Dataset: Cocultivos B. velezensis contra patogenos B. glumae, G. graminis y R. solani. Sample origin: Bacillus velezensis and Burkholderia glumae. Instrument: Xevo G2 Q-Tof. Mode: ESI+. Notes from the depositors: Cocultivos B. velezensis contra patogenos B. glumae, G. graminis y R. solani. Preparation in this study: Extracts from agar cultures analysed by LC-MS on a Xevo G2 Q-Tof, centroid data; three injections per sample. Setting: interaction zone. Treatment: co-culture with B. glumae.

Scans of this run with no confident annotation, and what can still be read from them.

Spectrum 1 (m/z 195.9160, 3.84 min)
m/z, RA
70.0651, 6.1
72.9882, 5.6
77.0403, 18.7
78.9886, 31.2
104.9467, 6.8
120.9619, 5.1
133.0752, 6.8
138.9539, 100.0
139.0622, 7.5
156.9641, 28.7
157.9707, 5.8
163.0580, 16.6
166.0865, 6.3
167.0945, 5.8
Likely inorganic or metal-containing ion. A better scan would help confirm this.

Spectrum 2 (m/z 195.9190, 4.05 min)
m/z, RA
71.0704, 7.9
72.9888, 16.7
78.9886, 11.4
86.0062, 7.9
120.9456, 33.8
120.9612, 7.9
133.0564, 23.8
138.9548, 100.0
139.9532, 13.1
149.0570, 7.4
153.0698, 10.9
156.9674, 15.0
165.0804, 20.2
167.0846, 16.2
Likely inorganic or metal-containing ion. A better scan would help confirm this.

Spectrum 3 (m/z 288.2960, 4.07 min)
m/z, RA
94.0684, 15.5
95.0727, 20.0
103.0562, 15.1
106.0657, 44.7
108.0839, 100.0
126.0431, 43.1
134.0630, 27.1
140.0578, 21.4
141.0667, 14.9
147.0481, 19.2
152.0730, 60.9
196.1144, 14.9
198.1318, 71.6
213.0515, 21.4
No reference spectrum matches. No confident formula.

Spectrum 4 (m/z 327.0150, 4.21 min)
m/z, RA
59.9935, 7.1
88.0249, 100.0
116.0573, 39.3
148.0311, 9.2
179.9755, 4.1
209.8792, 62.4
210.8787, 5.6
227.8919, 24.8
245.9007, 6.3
Likely inorganic or metal-containing ion. A better scan would help confirm this.

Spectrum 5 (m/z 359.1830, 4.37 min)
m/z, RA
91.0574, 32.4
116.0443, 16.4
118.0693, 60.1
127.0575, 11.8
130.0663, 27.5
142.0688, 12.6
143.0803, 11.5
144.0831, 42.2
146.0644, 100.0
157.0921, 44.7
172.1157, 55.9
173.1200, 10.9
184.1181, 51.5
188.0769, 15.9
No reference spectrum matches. No confident formula. Low-mass fragments fit 130.0663 C9H8N+.

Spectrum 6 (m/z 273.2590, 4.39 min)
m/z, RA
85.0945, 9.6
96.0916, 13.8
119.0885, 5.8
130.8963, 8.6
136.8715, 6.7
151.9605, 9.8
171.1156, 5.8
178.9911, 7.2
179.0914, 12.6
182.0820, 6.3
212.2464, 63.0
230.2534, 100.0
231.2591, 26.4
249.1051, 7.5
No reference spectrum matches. No confident formula. Mass differences fit HNCO to 230.2534.

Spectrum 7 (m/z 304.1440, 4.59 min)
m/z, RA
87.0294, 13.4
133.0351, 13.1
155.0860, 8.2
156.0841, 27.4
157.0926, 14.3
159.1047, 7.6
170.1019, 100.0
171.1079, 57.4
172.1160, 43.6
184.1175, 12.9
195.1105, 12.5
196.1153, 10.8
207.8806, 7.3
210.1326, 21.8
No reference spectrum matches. No confident formula. Low-mass fragments fit 155.0860 C12H11+.

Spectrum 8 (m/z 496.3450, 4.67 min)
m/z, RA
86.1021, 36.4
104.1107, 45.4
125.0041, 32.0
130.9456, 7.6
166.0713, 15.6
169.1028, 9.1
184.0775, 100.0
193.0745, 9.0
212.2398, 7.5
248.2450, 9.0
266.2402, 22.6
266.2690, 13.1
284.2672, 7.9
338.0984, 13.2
The ion is C24H51NO7P+.

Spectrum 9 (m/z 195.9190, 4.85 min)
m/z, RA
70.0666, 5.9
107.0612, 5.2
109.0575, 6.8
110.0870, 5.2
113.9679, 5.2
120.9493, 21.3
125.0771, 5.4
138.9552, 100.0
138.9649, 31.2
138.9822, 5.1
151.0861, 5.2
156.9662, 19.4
Likely inorganic or metal-containing ion.

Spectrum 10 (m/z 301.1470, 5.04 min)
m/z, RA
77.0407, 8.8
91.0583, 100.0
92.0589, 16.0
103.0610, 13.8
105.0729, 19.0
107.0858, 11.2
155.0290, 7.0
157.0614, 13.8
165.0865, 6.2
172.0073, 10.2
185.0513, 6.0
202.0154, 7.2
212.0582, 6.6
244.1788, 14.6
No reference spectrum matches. No confident formula. Low-mass fragments fit 107.0858 C8H11+.

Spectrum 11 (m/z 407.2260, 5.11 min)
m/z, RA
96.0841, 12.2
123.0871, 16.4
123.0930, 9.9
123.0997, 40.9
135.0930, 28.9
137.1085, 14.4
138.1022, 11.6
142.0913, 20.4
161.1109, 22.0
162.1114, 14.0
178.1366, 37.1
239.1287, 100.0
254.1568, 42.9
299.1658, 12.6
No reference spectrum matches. No confident formula. Low-mass fragments fit 137.1085 C8H13N2+, 135.0930 C8H11N2+, 123.0930 C7H11N2+.

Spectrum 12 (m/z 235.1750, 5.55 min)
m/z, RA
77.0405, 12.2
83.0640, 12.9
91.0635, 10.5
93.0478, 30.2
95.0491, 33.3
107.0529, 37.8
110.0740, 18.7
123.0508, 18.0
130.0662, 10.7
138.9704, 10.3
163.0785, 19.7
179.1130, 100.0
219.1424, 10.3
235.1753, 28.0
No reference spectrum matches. No confident formula.

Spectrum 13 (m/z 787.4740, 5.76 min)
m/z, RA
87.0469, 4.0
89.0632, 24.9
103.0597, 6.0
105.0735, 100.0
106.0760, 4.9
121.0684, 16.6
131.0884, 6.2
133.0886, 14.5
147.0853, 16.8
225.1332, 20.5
Ion formula probably C39H63N8O9+. The call may need more than this one scan. Some main peaks are unassigned, so the spectrum may be mixed.

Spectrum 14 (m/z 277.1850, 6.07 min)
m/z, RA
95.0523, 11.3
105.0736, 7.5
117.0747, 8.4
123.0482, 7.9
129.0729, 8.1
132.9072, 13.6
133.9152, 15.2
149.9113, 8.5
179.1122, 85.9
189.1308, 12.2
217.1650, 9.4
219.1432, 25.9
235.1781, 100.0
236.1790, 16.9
Ion formula probably C14H29O3S+. The call may need more than this one scan.

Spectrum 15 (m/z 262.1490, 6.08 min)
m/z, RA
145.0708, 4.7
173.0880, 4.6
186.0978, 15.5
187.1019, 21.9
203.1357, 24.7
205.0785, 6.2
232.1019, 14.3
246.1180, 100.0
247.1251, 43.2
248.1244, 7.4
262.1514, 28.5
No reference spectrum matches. Formula candidates: C12H24NO3S+ (score 0.60, explains 55%). Top candidate: [M+H]+ of C12H23NO3S. Under C12H24NO3S+: assigned ions: 246.1180 C11H20NO3S+, 232.1019 C10H18NO3S+.
